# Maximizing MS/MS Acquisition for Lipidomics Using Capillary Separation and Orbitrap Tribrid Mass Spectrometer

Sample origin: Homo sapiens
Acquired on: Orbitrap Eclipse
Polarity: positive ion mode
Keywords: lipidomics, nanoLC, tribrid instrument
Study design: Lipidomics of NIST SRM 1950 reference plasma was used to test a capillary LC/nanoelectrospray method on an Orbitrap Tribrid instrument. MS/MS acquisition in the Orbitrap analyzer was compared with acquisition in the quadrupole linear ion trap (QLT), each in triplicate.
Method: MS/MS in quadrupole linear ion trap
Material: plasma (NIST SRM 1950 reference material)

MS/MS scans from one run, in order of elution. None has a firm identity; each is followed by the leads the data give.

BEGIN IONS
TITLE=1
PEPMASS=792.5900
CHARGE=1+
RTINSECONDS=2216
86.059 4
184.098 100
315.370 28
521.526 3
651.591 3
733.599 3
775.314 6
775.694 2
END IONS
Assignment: The ion is C46H83NO7P+. This scan alone may not settle the call.

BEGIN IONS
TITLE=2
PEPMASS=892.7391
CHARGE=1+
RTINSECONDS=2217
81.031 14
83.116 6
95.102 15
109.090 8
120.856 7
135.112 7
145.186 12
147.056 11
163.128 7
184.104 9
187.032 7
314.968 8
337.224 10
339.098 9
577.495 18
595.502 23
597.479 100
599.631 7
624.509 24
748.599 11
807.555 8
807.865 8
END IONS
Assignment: Tentative composition C57H98NO6+.

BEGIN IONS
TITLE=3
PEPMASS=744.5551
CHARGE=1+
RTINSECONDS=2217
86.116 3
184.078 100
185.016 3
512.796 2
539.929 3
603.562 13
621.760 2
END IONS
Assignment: The ion is C41H79NO8P+. Much of the strong signal is not assigned to this ion.
